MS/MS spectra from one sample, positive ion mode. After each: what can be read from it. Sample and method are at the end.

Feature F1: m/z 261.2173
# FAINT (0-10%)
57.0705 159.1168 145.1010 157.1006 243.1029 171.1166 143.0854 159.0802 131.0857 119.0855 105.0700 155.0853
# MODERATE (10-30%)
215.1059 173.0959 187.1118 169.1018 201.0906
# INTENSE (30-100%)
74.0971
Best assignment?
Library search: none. Ranked ion formulas (unconfirmed): C13H29N2O3+ 0.09. Small ions: 74.0971 C4H12N+. Retention time: 202 s.

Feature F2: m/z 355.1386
# MODERATE (10-30%)
291.1216 273.1123 [C16H17O4+ (CH6O4 lost)] 245.1163 203.1059 161.0955 [C11H13O+] 189.0908 [C12H13O2+] 231.1012 [C14H15O3+] 201.0901 159.0805 [C11H11O+] 337.1291 [C17H21O7+ (H2O lost)] 227.1061 175.0747 217.0849 109.0649 [C7H9O+] 135.0802 [C9H11O+] 173.0957 [C12H13O+] 157.1009 [C12H13+]
# INTENSE (30-100%)
74.0971
Annotation?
Composition C17H23O8+; not identified further. This ion alone may not settle the call. Retention time: 203 s.

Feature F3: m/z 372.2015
# FAINT (0-10%)
218.9023 337.1277 319.1181 273.1116 291.1219 203.1067 245.1178 319.0790 219.1018 227.1066 109.0652 95.0497 161.0959 217.0840 125.0590 173.1333
# MODERATE (10-30%)
57.0706 [C4H9+]
# INTENSE (30-100%)
74.0970
Best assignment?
Best ion formula, uncertain: C18H30NO7+. Retention time: 204 s.

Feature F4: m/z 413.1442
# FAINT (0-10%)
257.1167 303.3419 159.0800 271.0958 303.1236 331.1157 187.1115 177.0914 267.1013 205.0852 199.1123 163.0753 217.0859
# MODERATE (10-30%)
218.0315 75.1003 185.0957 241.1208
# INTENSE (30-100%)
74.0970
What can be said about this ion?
Best ion formula, uncertain: C19H25O10+. Some main peaks are unassigned, so the spectrum may be mixed. Retention time: 205 s.

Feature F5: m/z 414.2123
# FAINT (0-10%)
361.1272 315.1218 287.1265 333.1343 287.0888 379.1414 291.1218 255.1019 121.0648 109.0651 215.1064 305.1004 151.0756
# MODERATE (10-30%)
57.0706 [C4H9+]
# INTENSE (30-100%)
74.0970
Identity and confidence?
Best ion formula, uncertain: C20H32NO8+. This spectrum alone may not be enough to confirm it. Retention time: 209 s.

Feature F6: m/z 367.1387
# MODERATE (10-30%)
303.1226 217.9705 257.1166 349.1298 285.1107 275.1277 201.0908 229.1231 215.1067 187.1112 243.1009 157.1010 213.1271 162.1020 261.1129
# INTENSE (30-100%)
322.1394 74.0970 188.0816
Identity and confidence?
Composition C18H23O8+; not identified further. This scan alone may not settle the call. Retention time: 212 s.

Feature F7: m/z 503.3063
# FAINT (0-10%)
87.0446 [C4H7O2+] 217.1617 303.3362 75.1003 107.0706 177.1122 493.4676 328.2655 277.7112
# MODERATE (10-30%)
74.0970 217.1875
# INTENSE (30-100%)
89.0602 [C4H9O2+ (*CCOCCO)] 133.0862 [C6H13O3+ (*CCOCCOCCO)]
Which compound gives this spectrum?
[M+H]+ of C22H46O12, probably undecaethylene glycol, OCCOCCOCCOCCOCCOCCOCCOCCOCCOCCOCCO. Retention time: 213 s.
Possible structures for C22H46O12 [M+H]+ (probability): undecaethylene glycol, OCCOCCOCCOCCOCCOCCOCCOCCOCCOCCOCCO: 0.83 | other: 0.17

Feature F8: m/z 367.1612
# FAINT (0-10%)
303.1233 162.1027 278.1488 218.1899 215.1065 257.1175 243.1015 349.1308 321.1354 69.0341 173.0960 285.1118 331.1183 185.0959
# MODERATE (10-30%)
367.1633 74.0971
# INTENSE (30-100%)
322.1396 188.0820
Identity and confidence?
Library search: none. No formula scored well. Losses from the precursor: CH3NO to 322.1396. Small ions: 162.1027 C9H12N3+, 74.0971 C4H12N+, 69.0341 C4H5O+. Retention time: 214 s.

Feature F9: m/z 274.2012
# FAINT (0-10%)
57.0705 [C4H9+] 256.2061 214.1585 256.0988 160.1126 172.1124 228.1049
# INTENSE (30-100%)
74.0970 [C4H12N+]
Which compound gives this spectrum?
Composition C14H28NO4+; not identified further. This scan alone may not settle the call. Retention time: 214 s.

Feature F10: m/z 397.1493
# MODERATE (10-30%)
315.1225 287.1264 333.1348 [C18H21O6+ (CH2O2 + H2O lost)] 227.1067 [C15H15O2+] 215.1070 [C14H15O2+] 245.1181 [C15H17O3+] 269.1171 [C17H17O3+] 273.1130 [C16H17O4+] 243.1015 [C15H15O3+] 361.1290 [C19H21O7+ (2 H2O lost)] 199.1124 [C14H15O+] 297.1127 [C18H17O4+] 201.0913 [C13H13O2+] 159.0807 [C11H11O+] 203.0710 [C12H11O3+] 57.0707 [C4H9+] 161.0961 [C11H13O+]
# INTENSE (30-100%)
74.0970
Annotation?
C19H25O9+; most likely C19H24O9 as [M+H]+. No structure assigned. Retention time: 215 s.

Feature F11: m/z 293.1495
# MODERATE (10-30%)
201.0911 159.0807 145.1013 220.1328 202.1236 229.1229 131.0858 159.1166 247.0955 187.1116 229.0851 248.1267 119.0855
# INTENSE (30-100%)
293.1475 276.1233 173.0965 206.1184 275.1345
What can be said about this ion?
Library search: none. Ranked ion formulas (unconfirmed): C15H21N2O4+ 0.87. If right, neutral C15H20N2O4, [M+H]+. If C15H21N2O4+: main product ions: 276.1233 C15H18NO4+, 206.1184 C12H16NO2+, 202.1236 C13H16NO+, 201.0911 C13H13O2+, 187.1116 C13H15O+, 173.0965 C12H13O+, 159.1166 C12H15+, 159.0807 C11H11O+, 145.1013 C11H13+, 131.0858 C10H11+, 119.0855 C9H11+. Losses from the precursor: NH3 to 276.1233. Retention time: 215 s.

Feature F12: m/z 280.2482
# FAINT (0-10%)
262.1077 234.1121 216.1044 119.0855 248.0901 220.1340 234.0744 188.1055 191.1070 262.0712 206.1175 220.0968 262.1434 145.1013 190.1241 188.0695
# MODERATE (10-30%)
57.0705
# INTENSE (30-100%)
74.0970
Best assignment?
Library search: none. No formula scored well. Small ions: 74.0970 C4H12N+, 57.0705 C4H9+. Retention time: 217 s.

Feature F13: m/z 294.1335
# FAINT (0-10%)
232.1325 83.0494 [C5H7O+] 174.0914 [C11H12NO+] 124.0754 [C7H10NO+] 145.1000
# MODERATE (10-30%)
248.1286 [C14H18NO3+ (CH2O2 lost)] 138.0909 [C8H12NO+] 139.0385 [C7H7O3+] 230.1173 [C14H16NO2+ (CH2O2 + H2O lost)] 202.1225 [C13H16NO+ (C2H4O4 lost)] 74.0968 [C4H12N+] 276.0893 276.1573 188.1073 [C12H14NO+]
# INTENSE (30-100%)
276.1230 [C15H18NO4+ (H2O lost)] 150.0913 [C9H12NO+] 258.1125 [C15H16NO3+ (2 H2O lost)] 294.1346 [C15H20NO5+ precursor]
Best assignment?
C15H20NO5+; most likely C15H19NO5 as [M+H]+. No structure assigned. Retention time: 217 s.

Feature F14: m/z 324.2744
# FAINT (0-10%)
306.1350 232.0994 57.0708 [C4H9+] 278.1050 173.0966 246.1141 278.1384 260.1288 260.0947 69.0705 [C5H9+] 288.1263 147.0805 188.1079 107.0860 [C8H11+] 117.0913 [C6H13O2+]
# MODERATE (10-30%)
306.0977 59.0497 [C3H7O+]
# INTENSE (30-100%)
74.0970
What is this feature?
Best ion formula, uncertain: C16H38NO5+. Retention time: 218 s.

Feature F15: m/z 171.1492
# FAINT (0-10%)
148.9772 88.9084 111.0442 107.0855 [C8H11+ (CH8N2O lost)] 111.0805 [C7H11O+ (C2H8N2 lost)] 125.0599 83.0498 129.0703 153.0903
# MODERATE (10-30%)
156.0937 143.0855 55.0549 [C4H7+] 147.9450 128.0625
# INTENSE (30-100%)
89.0714 [C3H9N2O+ (C6H10 lost)] 171.1493 [C9H19N2O+ precursor] 72.0450 [C3H6NO+ (C6H13N lost)] 83.0861 [C6H11+ (C3H8N2O lost)]
What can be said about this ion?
Tentatively 3-Cyclohexyl-1,1-dimethylurea, CN(C)C(=O)NC1CCCCC1 (C9H18N2O, [M+H]+). Retention time: 219 s.
Possible structures for C9H18N2O [M+H]+ (probability): 3-Cyclohexyl-1,1-dimethylurea, CN(C)C(=O)NC1CCCCC1: 0.54 | other: 0.46

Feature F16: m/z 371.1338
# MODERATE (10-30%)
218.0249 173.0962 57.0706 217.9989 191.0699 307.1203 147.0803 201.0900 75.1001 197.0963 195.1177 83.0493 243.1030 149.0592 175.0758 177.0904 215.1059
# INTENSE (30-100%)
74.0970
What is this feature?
Best ion formula, uncertain: C17H23O9+. Retention time: 220 s.

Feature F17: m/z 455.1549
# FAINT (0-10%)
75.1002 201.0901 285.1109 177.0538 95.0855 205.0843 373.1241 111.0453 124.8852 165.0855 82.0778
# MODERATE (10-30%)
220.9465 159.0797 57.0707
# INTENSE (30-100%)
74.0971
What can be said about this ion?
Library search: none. No formula scored well. Small ions: 95.0855 C7H11+, 74.0971 C4H12N+. Retention time: 223 s.

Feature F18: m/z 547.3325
# FAINT (0-10%)
303.3274 87.0444 [C4H7O2+] 58.0741 295.0898 216.1026 186.0518
# MODERATE (10-30%)
74.0968 219.0568
# INTENSE (30-100%)
89.0601 [C4H9O2+] 133.0860 [C6H13O3+]
Annotation?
Tentatively dodecaethylene glycol, OCCOCCOCCOCCOCCOCCOCCOCCOCCOCCOCCOCCO (C24H50O13, [M+H]+). This scan alone may not settle the call. Retention time: 225 s.
Possible structures for C24H50O13 [M+H]+ (probability): dodecaethylene glycol, OCCOCCOCCOCCOCCOCCOCCOCCOCCOCCOCCOCCO: 0.59 | other: 0.41

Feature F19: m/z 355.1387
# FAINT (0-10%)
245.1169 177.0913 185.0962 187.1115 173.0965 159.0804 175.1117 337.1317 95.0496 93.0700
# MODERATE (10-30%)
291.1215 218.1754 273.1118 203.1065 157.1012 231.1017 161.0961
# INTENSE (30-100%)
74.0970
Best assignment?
C17H23O8+; most likely C17H22O8 as [M+H]+. No structure assigned. Some main peaks are unassigned, so the spectrum may be mixed. Retention time: 225 s.

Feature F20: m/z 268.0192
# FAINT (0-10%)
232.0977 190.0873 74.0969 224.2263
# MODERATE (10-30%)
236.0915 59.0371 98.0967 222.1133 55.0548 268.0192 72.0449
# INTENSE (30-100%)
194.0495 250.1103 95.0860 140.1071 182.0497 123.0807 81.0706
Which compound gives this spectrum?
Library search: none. No formula scored well. Small ions: 55.0548 C4H7+. Retention time: 227 s.

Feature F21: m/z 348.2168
# FAINT (0-10%)
74.0970 [C4H12N+] 304.2261 218.1620 298.1791 330.2070 270.1854 244.2056 330.1367 107.0854 105.0702 302.2109 119.0855 87.0515 302.1424 163.0758
# MODERATE (10-30%)
124.1122 [C8H14N+]
# INTENSE (30-100%)
348.2167 [C20H30NO4+ precursor] 316.1906 [C19H26NO3+ (CH4O lost)]
What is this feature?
C20H30NO4+; most likely C20H29NO4 as [M+H]+. No structure assigned. Retention time: 228 s.

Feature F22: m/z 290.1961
# FAINT (0-10%)
272.0536 173.0956 [C12H13O+] 272.0923 282.3191 188.1071 [C12H14NO+] 151.0062 56.0671 157.1004 274.7397
# MODERATE (10-30%)
57.0705 [C4H9+] 272.1307 244.1025 145.1004 244.1371
# INTENSE (30-100%)
74.0970 [C4H12N+] 272.2007
Identity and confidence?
C14H28NO5+; most likely C14H27NO5 as [M+H]+. No structure assigned. This scan alone may not settle the call. Retention time: 229 s.

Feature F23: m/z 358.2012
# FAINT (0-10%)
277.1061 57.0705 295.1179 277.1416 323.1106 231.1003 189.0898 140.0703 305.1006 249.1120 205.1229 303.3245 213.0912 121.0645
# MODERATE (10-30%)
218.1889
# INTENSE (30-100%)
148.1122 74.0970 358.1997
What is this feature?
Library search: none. Ranked ion formulas (unconfirmed): C21H28NO4+ 0.86. If C21H28NO4+: main product ions: 148.1122 C10H14N+, 140.0703 C7H10NO2+, 74.0970 C4H12N+, 57.0705 C4H9+. Retention time: 230 s.

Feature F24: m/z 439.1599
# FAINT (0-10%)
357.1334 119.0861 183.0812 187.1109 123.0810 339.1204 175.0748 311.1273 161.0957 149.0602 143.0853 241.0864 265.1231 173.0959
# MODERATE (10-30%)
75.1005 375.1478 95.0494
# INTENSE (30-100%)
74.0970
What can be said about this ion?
Best ion formula, uncertain: C21H27O10+. This scan alone may not settle the call. Some main peaks are unassigned, so the spectrum may be mixed. Retention time: 231 s.

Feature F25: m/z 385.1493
# MODERATE (10-30%)
303.1230 [C17H19O5+ (CH6O4 lost)] 93.0704 [C7H9+] 187.1119 [C13H15O+] 189.0909 [C12H13O2+] 185.0959 [C13H13O+] 257.1181 [C16H17O3+] 201.0911 [C13H13O2+] 57.0706 [C4H9+] 285.1114 213.1281 [C15H17O+] 157.1013 [C12H13+] 145.1011 [C11H13+] 349.1308 203.1056 229.1213 259.0981 [C15H15O4+] 121.0649 [C8H9O+]
# INTENSE (30-100%)
74.0970
Best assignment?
Best ion formula, uncertain: C18H25O9+. Retention time: 233 s.

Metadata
Source given for the study: environmental samples
MS platform: Q Exactive
Sample: method: LC-MS/MS positive mode, Q Exactive; setting: CTD cast seawater; material: seawater dissolved organic matter (PPL extract)
Data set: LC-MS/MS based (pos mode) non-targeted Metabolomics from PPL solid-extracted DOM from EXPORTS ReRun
Keywords: dom, EXPORTS, Marine Metabolomics
